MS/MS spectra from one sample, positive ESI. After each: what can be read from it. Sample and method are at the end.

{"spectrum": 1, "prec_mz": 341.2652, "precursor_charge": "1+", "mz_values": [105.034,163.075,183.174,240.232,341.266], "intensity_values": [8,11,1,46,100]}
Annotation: Ion formula C18H38NaO4+; adduct and structure open. This ion alone may not settle the call. Observed at 5.2 min.

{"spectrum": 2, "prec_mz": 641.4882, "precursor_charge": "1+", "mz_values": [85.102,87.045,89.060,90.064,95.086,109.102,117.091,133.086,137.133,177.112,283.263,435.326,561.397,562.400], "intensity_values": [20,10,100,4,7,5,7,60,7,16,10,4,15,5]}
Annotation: Fragments with one fitting formula: 137.133 C10H17+, 133.086 C6H13O3+, 117.091 C6H13O2+, 109.102 C8H13+, 95.086 C7H11+, 89.060 C4H9O2+, 87.045 C4H7O2+, 85.102 C6H13+. Commonly read as 133.086 (polyethylene glycol unit), 89.060 (polyethylene glycol unit), though other structures fit. Observed at 5.6 min.

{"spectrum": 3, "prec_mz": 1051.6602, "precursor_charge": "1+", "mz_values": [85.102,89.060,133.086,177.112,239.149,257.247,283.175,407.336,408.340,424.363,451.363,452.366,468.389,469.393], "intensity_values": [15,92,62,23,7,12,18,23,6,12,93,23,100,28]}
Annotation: Fragments with one fitting formula: 133.086 C6H13O3+, 89.060 C4H9O2+, 85.102 C6H13+. Commonly read as 133.086 (polyethylene glycol unit), 89.060 (polyethylene glycol unit), though other structures fit. Observed at 5.4 min.

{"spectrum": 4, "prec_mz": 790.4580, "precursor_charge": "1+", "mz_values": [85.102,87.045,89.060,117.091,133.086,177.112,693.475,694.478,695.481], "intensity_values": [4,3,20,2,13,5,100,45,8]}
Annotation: Best ion formula, uncertain: C34H73NNaO15S+. This ion alone may not settle the call. Observed at 5.5 min.
Assigned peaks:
m/z 85.102 C6H13+
m/z 89.060 C4H9O2+
m/z 133.086 C6H13O3+
m/z 177.112 C8H17O4+
m/z 693.475 C34H70NaO12+ (loss of H3NO3S)

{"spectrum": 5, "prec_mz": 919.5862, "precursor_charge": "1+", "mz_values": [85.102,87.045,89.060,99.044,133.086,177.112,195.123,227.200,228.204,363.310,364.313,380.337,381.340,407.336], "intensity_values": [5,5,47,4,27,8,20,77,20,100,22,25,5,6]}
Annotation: Fragments with one fitting formula: 133.086 C6H13O3+, 89.060 C4H9O2+, 87.045 C4H7O2+, 85.102 C6H13+. Commonly read as 133.086 (polyethylene glycol unit), 89.060 (polyethylene glycol unit), though other structures fit. Observed at 5.3 min.

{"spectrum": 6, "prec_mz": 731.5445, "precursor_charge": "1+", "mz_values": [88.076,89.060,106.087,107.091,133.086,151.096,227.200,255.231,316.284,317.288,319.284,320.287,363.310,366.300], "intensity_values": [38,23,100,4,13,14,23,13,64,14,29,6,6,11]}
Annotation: Fragments with one fitting formula: 151.096 C6H15O4+, 133.086 C6H13O3+, 106.087 C4H12NO2+, 89.060 C4H9O2+, 88.076 C4H10NO+. Commonly read as 89.060 (polyethylene glycol unit), though other structures fit. Observed at 5.3 min.

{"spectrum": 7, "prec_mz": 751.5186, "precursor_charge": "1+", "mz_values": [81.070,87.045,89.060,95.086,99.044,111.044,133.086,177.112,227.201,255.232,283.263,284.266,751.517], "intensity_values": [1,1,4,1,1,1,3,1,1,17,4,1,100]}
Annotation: Likely formula C37H76O13 ([M+Na]+, ion C37H76NaO13+). This ion alone may not settle the call. Observed at 5.6 min.
Assigned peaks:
m/z 87.045 C4H7O2+
m/z 89.060 C4H9O2+
m/z 99.044 C5H7O2+
m/z 133.086 C6H13O3+
m/z 255.232 C16H31O2+
m/z 283.263 C18H35O2+
m/z 751.517 C37H76NaO13+ precursor

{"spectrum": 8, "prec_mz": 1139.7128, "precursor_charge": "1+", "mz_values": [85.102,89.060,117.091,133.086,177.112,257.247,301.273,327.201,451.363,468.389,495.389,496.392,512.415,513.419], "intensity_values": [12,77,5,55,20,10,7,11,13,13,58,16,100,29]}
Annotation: Fragments with one fitting formula: 133.086 C6H13O3+, 117.091 C6H13O2+, 89.060 C4H9O2+, 85.102 C6H13+. Commonly read as 133.086 (polyethylene glycol unit), 89.060 (polyethylene glycol unit), though other structures fit. Observed at 5.4 min.

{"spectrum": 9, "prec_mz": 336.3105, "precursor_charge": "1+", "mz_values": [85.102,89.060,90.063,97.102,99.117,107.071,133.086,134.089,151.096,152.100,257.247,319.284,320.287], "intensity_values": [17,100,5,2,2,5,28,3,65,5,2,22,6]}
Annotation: Likely Triethylene Glycol Monododecyl Ether, CCCCCCCCCCCCOCCOCCOCCO or a close isomer (C18H38O4, [M+NH4]+). Likely class: Organooxygen compounds. Observed at 5.2 min.
Chance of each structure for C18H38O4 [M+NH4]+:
Triethylene Glycol Monododecyl Ether, CCCCCCCCCCCCOCCOCCOCCO (0.72)
2-[2-[2-(10-methylundecoxy)ethoxy]ethoxy]ethanol, CC(C)CCCCCCCCCOCCOCCOCCO (0.06)
2-[2-[2-(3-methylundecoxy)ethoxy]ethoxy]ethanol, CCCCCCCCC(C)CCOCCOCCOCCO (0.05)
2-[2-[2-(9-methylundecoxy)ethoxy]ethoxy]ethanol, CCC(C)CCCCCCCCOCCOCCOCCO (0.04)
2-[2-[2-(5-methylundecoxy)ethoxy]ethoxy]ethanol, CCCCCCC(C)CCCCOCCOCCOCCO (0.03)
something else (0.10)
Assigned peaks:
m/z 85.102 C6H13+
m/z 107.071 C4H11O3+
m/z 151.096 C6H15O4+ (loss of C12H27N)
m/z 319.284 C18H39O4+ (loss of NH3)

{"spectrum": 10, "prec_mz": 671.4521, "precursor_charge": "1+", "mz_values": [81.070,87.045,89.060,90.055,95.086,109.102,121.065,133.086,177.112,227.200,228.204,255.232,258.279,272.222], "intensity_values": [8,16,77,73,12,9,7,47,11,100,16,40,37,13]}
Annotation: Fragments with one fitting formula: 133.086 C6H13O3+, 121.065 C8H9O+, 109.102 C8H13+, 95.086 C7H11+, 90.055 C3H8NO2+, 89.060 C4H9O2+, 87.045 C4H7O2+, 81.070 C6H9+. Commonly read as 133.086 (polyethylene glycol unit), 89.060 (polyethylene glycol unit), though other structures fit. Candidate ion formulas, none certain: C32H69N2O8P2+ (95% of fragment height). Observed at 5.3 min.

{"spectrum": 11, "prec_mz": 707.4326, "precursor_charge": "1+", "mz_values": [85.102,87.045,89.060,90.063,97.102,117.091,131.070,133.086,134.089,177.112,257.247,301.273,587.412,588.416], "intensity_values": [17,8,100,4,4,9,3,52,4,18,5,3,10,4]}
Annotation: Fragments with one fitting formula: 133.086 C6H13O3+, 117.091 C6H13O2+, 89.060 C4H9O2+, 87.045 C4H7O2+, 85.102 C6H13+. Commonly read as 133.086 (polyethylene glycol unit), 89.060 (polyethylene glycol unit), though other structures fit. Candidate ion formulas, none certain: C34H63N2O13+ (87% of fragment height); C37H64NaO11+ (87% of fragment height). Observed at 5.5 min.

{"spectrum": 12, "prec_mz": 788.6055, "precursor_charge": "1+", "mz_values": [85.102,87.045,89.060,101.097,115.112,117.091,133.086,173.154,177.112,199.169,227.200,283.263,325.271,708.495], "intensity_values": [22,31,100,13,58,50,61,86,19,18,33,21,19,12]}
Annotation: Best ion formula, uncertain: C40H86NO13+. Observed at 5.8 min.
Assigned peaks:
m/z 85.102 C6H13+
m/z 87.045 C4H7O2+
m/z 89.060 C4H9O2+
m/z 101.097 C6H13O+
m/z 115.112 C7H15O+
m/z 117.091 C6H13O2+
m/z 133.086 C6H13O3+
m/z 173.154 C10H21O2+
m/z 177.112 C8H17O4+
m/z 199.169 C12H23O2+
m/z 227.200 C14H27O2+
m/z 283.263 C18H35O2+

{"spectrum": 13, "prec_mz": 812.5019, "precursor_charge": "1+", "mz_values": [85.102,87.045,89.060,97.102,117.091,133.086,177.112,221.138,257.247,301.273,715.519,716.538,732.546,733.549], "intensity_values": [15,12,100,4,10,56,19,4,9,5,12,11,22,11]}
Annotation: Tentatively CCCCCCCCCCCCOCCOCCOCCOCCOCCOCCOCCOCCOCCOCCOCCOCCOS(=O)(=O)O or a related isomer (C36H74O16S, [M+NH4]+). Observed at 5.5 min.
Chance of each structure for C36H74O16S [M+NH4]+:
CCCCCCCCCCCCOCCOCCOCCOCCOCCOCCOCCOCCOCCOCCOCCOCCOS(=O)(=O)O (0.54)
something else (0.46)
Assigned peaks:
m/z 85.102 C6H13+
m/z 87.045 C4H7O2+
m/z 89.060 C4H9O2+
m/z 97.102 C7H13+
m/z 117.091 C6H13O2+
m/z 133.086 C6H13O3+
m/z 177.112 C8H17O4+
m/z 221.138 C10H21O5+
m/z 257.247 C16H33O2+
m/z 301.273 C18H37O3+
m/z 715.519 C36H75O13+ (loss of H3NO3S)

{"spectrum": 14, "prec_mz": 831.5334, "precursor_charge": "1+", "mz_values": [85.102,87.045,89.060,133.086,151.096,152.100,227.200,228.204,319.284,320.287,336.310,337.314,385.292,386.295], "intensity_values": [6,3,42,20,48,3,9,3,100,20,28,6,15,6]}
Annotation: Fragments with one fitting formula: 151.096 C6H15O4+, 133.086 C6H13O3+, 89.060 C4H9O2+, 85.102 C6H13+. Commonly read as 133.086 (polyethylene glycol unit), 89.060 (polyethylene glycol unit), though other structures fit. Observed at 5.3 min.

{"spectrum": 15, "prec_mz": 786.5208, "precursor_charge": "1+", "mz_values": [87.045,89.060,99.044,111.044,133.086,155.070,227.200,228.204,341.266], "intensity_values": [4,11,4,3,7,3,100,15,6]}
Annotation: Likely formula C38H72O15 ([M+NH4]+, ion C38H76NO15+). Observed at 5.3 min.
Assigned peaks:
m/z 87.045 C4H7O2+
m/z 89.060 C4H9O2+
m/z 99.044 C5H7O2+
m/z 133.086 C6H13O3+
m/z 227.200 C14H27O2+

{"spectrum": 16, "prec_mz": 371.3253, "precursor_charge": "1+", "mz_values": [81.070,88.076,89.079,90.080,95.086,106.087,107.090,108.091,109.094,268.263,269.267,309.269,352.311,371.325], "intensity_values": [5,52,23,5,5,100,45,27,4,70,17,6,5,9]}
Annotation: Fragments with one fitting formula: 106.087 C4H12NO2+, 88.076 C4H10NO+. Observed at 5.4 min.

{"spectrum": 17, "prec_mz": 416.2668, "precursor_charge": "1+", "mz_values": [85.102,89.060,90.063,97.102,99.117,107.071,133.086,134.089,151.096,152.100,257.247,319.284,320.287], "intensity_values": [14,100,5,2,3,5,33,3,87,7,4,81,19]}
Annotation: Likely 2-[2-(2-dodecoxyethoxy)ethoxy]ethyl hydrogen sulfate, CCCCCCCCCCCCOCCOCCOCCOS(=O)(=O)O or a close isomer (C18H38O7S, [M+NH4]+). Likely class: Organic sulfuric acids and derivatives. Observed at 5.2 min.
Chance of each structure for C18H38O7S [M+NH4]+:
2-[2-(2-dodecoxyethoxy)ethoxy]ethyl hydrogen sulfate, CCCCCCCCCCCCOCCOCCOCCOS(=O)(=O)O (0.70)
something else (0.30)
Assigned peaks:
m/z 85.102 C6H13+
m/z 89.060 C4H9O2+
m/z 107.071 C4H11O3+
m/z 133.086 C6H13O3+
m/z 151.096 C6H15O4+
m/z 319.284 C18H39O4+ (loss of H3NO3S)

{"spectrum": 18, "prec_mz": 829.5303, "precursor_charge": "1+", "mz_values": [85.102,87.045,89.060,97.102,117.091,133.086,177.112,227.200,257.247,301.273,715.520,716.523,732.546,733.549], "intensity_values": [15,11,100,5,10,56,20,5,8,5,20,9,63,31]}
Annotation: Fragments with one fitting formula: 133.086 C6H13O3+, 117.091 C6H13O2+, 89.060 C4H9O2+, 87.045 C4H7O2+, 85.102 C6H13+. Commonly read as 133.086 (polyethylene glycol unit), 89.060 (polyethylene glycol unit), though other structures fit. Observed at 5.5 min.

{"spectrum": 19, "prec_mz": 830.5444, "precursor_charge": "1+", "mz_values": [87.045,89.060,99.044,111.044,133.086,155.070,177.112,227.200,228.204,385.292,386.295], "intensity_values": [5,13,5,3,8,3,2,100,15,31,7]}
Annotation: Best ion formula, uncertain: C40H80NO16+. Observed at 5.3 min.
Assigned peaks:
m/z 87.045 C4H7O2+
m/z 89.060 C4H9O2+
m/z 99.044 C5H7O2+
m/z 133.086 C6H13O3+
m/z 227.200 C14H27O2+

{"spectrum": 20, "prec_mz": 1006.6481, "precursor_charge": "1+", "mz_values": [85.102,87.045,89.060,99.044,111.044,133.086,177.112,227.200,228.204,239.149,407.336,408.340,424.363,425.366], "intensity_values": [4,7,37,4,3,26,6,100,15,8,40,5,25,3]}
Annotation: Best ion formula, uncertain: C46H97NNaO20+. This ion alone may not settle the call. Observed at 5.3 min.
Assigned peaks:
m/z 87.045 C4H7O2+
m/z 89.060 C4H9O2+
m/z 99.044 C5H7O2+
m/z 133.086 C6H13O3+
m/z 177.112 C8H17O4+
m/z 227.200 C14H27O2+
m/z 239.149 C10H23O6+
m/z 407.336 C22H47O6+

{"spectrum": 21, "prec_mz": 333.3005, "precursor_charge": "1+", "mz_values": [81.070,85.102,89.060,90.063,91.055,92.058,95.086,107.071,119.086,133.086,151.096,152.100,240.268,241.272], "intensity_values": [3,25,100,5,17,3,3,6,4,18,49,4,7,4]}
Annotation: Tentatively 2-[2-(2-tridecoxyethoxy)ethoxy]ethanol, CCCCCCCCCCCCCOCCOCCOCCO or a related isomer (C19H40O4, [M+H]+). Likely class: Organooxygen compounds. Observed at 5.6 min.
Chance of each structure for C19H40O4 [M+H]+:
2-[2-(2-tridecoxyethoxy)ethoxy]ethanol, CCCCCCCCCCCCCOCCOCCOCCO (0.63)
2-[2-[2-(11-methyldodecoxy)ethoxy]ethoxy]ethanol, CC(C)CCCCCCCCCCOCCOCCOCCO (0.04)
something else (0.33)
Assigned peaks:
m/z 85.102 C6H13+
m/z 91.055 C7H7+
m/z 107.071 C4H11O3+
m/z 119.086 C9H11+
m/z 151.096 C6H15O4+ (loss of C13H26)

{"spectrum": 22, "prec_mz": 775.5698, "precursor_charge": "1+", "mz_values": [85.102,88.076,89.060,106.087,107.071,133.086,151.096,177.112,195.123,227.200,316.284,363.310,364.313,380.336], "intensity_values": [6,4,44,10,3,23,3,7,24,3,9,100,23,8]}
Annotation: Fragments with one fitting formula: 133.086 C6H13O3+, 106.087 C4H12NO2+, 89.060 C4H9O2+, 85.102 C6H13+. Commonly read as 133.086 (polyethylene glycol unit), 89.060 (polyethylene glycol unit), though other structures fit. Observed at 5.3 min.

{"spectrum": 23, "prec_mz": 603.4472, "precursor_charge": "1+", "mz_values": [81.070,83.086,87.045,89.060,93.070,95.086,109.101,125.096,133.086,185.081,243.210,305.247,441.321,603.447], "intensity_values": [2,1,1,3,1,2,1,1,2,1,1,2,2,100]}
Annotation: Candidate ion formulas, none certain: C33H63O9+ (87% of fragment height). If right, neutral C33H62O9, [M+H]+. If C33H63O9+: main product ions: 441.321 C25H45O6+, 305.247 C20H33O2+, 243.210 C18H27+, 185.081 C9H13O4+, 125.096 C8H13O+, 109.101 C8H13+, 95.086 C7H11+, 93.070 C7H9+, 87.045 C4H7O2+, 83.086 C6H11+, 81.070 C6H9+. Observed at 5.7 min.

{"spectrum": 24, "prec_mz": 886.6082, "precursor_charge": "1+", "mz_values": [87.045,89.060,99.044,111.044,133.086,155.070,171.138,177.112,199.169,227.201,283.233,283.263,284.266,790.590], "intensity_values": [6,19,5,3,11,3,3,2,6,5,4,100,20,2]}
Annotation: Best ion formula, uncertain: C42H89NNaO16+. This ion alone may not settle the call. Observed at 5.8 min.
Assigned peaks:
m/z 87.045 C4H7O2+
m/z 89.060 C4H9O2+
m/z 99.044 C5H7O2+
m/z 133.086 C6H13O3+
m/z 199.169 C12H23O2+
m/z 227.201 C14H27O2+
m/z 283.263 C18H35O2+

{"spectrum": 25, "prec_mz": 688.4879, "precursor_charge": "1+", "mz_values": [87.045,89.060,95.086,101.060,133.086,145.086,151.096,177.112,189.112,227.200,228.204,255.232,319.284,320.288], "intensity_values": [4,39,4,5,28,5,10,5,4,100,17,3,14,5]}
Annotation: Fragments with one fitting formula: 151.096 C6H15O4+, 145.086 C7H13O3+, 133.086 C6H13O3+, 89.060 C4H9O2+. Commonly read as 133.086 (polyethylene glycol unit), 89.060 (polyethylene glycol unit), though other structures fit. Observed at 5.3 min.

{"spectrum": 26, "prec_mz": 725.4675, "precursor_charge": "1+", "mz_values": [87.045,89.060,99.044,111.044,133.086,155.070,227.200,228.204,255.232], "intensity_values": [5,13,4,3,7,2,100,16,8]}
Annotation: Best ion formula, uncertain: C36H69O14+. Observed at 5.3 min.
Chance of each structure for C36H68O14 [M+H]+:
CCCCCCCCCCCC(=O)OCCOCCOCCOCCOCCOCCOCCOCCOCCOC(=O)CCCCC(=O)O (0.13)
something else (0.87)
Assigned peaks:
m/z 87.045 C4H7O2+
m/z 89.060 C4H9O2+
m/z 99.044 C5H7O2+
m/z 133.086 C6H13O3+
m/z 227.200 C14H27O2+
m/z 255.232 C16H31O2+

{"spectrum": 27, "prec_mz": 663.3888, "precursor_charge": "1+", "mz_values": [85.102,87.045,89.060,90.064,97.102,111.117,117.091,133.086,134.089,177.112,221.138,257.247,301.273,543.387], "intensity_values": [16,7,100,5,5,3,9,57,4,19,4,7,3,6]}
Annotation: Candidate ion formulas, none certain: C40H55O8+ (83% of fragment height). If right, neutral C40H54O8, [M+H]+. If C40H55O8+: assigned ions: 257.247 C16H33O2+, 117.091 C6H13O2+, 97.102 C7H13+, 87.045 C4H7O2+, 85.102 C6H13+. Observed at 5.5 min.

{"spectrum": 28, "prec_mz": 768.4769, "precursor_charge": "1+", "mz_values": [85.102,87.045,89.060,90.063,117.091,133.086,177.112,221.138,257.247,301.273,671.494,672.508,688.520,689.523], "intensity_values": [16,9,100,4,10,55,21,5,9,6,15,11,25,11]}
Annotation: Likely formula C34H70O15S ([M+NH4]+, ion C34H74NO15S+). Observed at 5.4 min.
Chance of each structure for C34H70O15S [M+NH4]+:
CCCCCCCCCCCCOCCOCCOCCOCCOCCOCCOCCOCCOCCOCCOCCOS(=O)(=O)O (0.47)
something else (0.53)
Assigned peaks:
m/z 85.102 C6H13+
m/z 87.045 C4H7O2+
m/z 89.060 C4H9O2+
m/z 117.091 C6H13O2+
m/z 133.086 C6H13O3+
m/z 177.112 C8H17O4+
m/z 221.138 C10H21O5+
m/z 257.247 C16H33O2+
m/z 301.273 C18H37O3+
m/z 671.494 C34H71O12+ (loss of H3NO3S)

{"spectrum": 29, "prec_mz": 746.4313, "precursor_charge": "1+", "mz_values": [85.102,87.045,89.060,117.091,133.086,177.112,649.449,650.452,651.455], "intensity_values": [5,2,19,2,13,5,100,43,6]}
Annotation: Fragments with one fitting formula: 133.086 C6H13O3+, 89.060 C4H9O2+. Commonly read as 89.060 (polyethylene glycol unit), though other structures fit. Observed at 5.5 min.

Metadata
Sample origin: Homo sapiens
Mass spectrometer: Q Exactive
Preparation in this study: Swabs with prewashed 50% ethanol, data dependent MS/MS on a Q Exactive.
Extract: 50% ethanol swab
Material: skin or object surface swab
Study: MS Group 4 Person 4.1 through 4.4
